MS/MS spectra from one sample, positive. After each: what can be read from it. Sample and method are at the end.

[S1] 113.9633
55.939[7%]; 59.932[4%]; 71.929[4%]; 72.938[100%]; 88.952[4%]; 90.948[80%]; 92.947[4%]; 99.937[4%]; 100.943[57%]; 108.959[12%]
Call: Reads as inorganic or metal-containing ion. RT = 739 s

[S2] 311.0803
92.050[8%] [C6H6N+ (*c1ccc(N)cc1)]; 108.044[37%] [C6H6NO+]; 109.047[2%]; 127.049[4%]; 141.052[3%]; 154.061[12%] [C6H8N3O2+ (*Nc1cc(OC)nc(OC)n1)]; 155.067[8%]; 156.011[38%] [C6H6NO2S+ (*S(=O)(=O)c1ccc(N)cc1)]; 156.076[100%] [C6H10N3O2+ (*Nc1cc(OC)nc(OC)n1)]; 157.013[3%]; 157.047[2%]; 157.079[7%]; 158.007[2%]; 173.056[7%]; 218.024[9%] [C6H8N3O4S+ (*S(=O)(=O)Nc1cc(OC)nc(OC)n1)]; 230.079[3%]; 245.103[10%] [C12H13N4O2+ loss of H2O2S]; 311.080[18%] [C12H15N4O4S+ precursor]
Call: Likely Sulfadimethoxine, COc1cc(NS(=O)(=O)c2ccc(N)cc2)nc(OC)n1 (C12H14N4O4S, [M+H]+). Class: Benzene and substituted derivatives. RT = 232 s.
Ranked candidates for C12H14N4O4S [M+H]+: Sulfadimethoxine, COc1cc(NS(=O)(=O)c2ccc(N)cc2)nc(OC)n1, p=0.79; sulphamoprine, COc1cc(OC)nc(NS(=O)(=O)c2ccc(N)cc2)n1, p=0.09; Sulfadoxine, COc1ncnc(NS(=O)(=O)c2ccc(N)cc2)c1OC, p=0.05; not listed, p=0.07

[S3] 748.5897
184.072[100%] [C5H15NO4P+]; 195.002[17%]; 551.502[7%] [C35H67O4+ loss of C6H16NO4P]; 552.509[4%] [C38H66NO+ loss of C3H17O7P]; 575.507[4%]; 577.522[24%]; 578.525[7%]; 745.498[5%]; 748.583[9%] [C41H83NO8P+ precursor]
Call: Probably PC 33:0, C41H82NO8P, as [M+H]+. RT = 537 s

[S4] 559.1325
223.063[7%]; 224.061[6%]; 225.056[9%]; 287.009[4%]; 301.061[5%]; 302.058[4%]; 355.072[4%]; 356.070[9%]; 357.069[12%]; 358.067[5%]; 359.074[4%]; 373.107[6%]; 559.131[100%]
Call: Reads as siloxane background ion. This scan alone may not settle the call. RT = 509 s

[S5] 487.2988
263.044[23%] [C13H12O4P+]; 264.048[5%]; 319.109[78%] [C17H20O4P+ loss of C12H24]; 320.113[18%]; 375.172[100%] [C21H28O4P+ loss of C8H16]; 376.176[24%]; 431.236[11%]; 432.235[9%]
Call: [M+H]+ of C29H43O4P; best candidate, uncertain: CC(C)(C)c1cc2c(c(C(C)(C)C)c1)OP(=O)(O)Oc1c(cc(C(C)(C)C)cc1C(C)(C)C)C2. Class: Organic phosphoric acids and derivatives. RT = 463 s.
Ranked candidates for C29H43O4P [M+H]+: CC(C)(C)c1cc2c(c(C(C)(C)C)c1)OP(=O)(O)Oc1c(cc(C(C)(C)C)cc1C(C)(C)C)C2, p=0.58; not listed, p=0.42

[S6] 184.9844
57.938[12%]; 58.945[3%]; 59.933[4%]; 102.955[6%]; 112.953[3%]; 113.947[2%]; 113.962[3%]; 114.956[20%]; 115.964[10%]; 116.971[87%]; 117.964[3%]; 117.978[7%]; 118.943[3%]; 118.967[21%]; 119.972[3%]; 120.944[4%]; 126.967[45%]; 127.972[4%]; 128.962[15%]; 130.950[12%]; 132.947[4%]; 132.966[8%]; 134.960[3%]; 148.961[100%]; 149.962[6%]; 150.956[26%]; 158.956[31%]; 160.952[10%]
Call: Reads as inorganic or metal-containing ion. RT = 734 s

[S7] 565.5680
281.295[17%] [C18H37N2+]; 282.279[100%] [C18H36NO+]; 283.282[17%]; 299.305[27%] [C18H39N2O+]; 300.309[4%]; 309.326[14%] [C20H41N2+]; 310.310[94%] [C20H40NO+]; 311.312[27%]; 312.317[3%]; 327.336[23%] [C20H43N2O+]; 328.339[9%]; 565.570[8%] [C36H73N2O2+ precursor]
Call: Likely N-[2-(hexadecanoylamino)ethyl]octadecanamide, CCCCCCCCCCCCCCCCCC(=O)NCCNC(=O)CCCCCCCCCCCCCCC or a close isomer (C36H72N2O2, [M+H]+). Class: Fatty Acyls. RT = 578 s.
Ranked candidates for C36H72N2O2 [M+H]+: N-[2-(hexadecanoylamino)ethyl]octadecanamide, CCCCCCCCCCCCCCCCCC(=O)NCCNC(=O)CCCCCCCCCCCCCCC, p=0.73; not listed, p=0.27

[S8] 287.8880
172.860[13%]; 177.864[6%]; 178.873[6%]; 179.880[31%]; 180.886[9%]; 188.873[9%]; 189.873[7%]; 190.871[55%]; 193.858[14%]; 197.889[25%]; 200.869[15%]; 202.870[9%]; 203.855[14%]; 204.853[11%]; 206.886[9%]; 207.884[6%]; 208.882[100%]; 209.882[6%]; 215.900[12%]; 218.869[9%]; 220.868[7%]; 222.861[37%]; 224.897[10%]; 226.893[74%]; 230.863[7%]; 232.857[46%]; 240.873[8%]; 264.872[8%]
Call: Reads as inorganic or metal-containing ion. RT = 738 s

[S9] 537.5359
281.295[18%] [C18H37N2+]; 282.279[100%] [C18H36NO+]; 283.281[23%]; 284.288[3%]; 299.303[26%] [C18H39N2O+]; 300.306[4%]; 318.789[6%]; 336.805[4%]; 363.785[6%]; 381.798[6%]; 408.793[3%]; 426.802[6%]; 453.784[3%]; 471.795[2%]; 535.323[2%]
Call: [M+H]+ of C34H68N2O2; a weak lead is N-[2-(hexadecanoylamino)ethyl]hexadecanamide, CCCCCCCCCCCCCCCC(=O)NCCNC(=O)CCCCCCCCCCCCCCC or something close to it. Class: Fatty Acyls. This scan alone may not settle the call. RT = 683 s.
Ranked candidates for C34H68N2O2 [M+H]+: N-[2-(hexadecanoylamino)ethyl]hexadecanamide, CCCCCCCCCCCCCCCC(=O)NCCNC(=O)CCCCCCCCCCCCCCC, p=0.60; not listed, p=0.40

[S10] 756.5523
146.983[18%] [C4H4O4P+]; 184.073[100%] [C5H15NO4P+]; 185.079[8%]; 551.500[11%] [C35H67O4+]; 573.485[10%] [C37H65O4+ loss of C5H14NO4P]; 583.622[8%]; 697.479[18%] [C39H70O8P+ loss of C3H9N]; 698.479[5%]; 756.556[20%] [C42H79NO8P+ precursor]
Call: Ion C42H79NO8P+, likely [M+H]+ of C42H78NO8P; structure open. Class: Glycerophospholipids. RT = 466 s

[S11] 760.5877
146.981[4%]; 184.073[100%] [C5H15NO4P+]; 185.078[10%]; 757.557[10%]; 760.593[11%]
Call: Ion C42H83NO8P+, likely [M+H]+ of C42H82NO8P; structure open. Class: Glycerophospholipids. RT = 449 s

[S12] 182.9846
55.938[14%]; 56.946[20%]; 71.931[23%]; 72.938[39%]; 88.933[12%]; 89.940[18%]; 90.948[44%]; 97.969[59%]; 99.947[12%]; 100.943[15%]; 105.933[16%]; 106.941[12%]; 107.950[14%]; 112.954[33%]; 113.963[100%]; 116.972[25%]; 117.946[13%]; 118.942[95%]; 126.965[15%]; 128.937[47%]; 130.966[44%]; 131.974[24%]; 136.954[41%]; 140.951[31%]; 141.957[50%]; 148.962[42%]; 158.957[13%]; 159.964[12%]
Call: Reads as inorganic or metal-containing ion. RT = 742 s

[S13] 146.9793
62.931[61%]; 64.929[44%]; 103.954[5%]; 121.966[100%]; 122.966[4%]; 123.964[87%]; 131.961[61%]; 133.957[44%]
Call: Reads as inorganic or metal-containing ion. RT = 729 s

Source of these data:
Instrument: maXis
Study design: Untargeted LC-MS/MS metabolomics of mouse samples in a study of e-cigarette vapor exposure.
Run type: blank
Method: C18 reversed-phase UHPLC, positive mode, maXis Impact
Dataset: SEED - - E-cig
Accession: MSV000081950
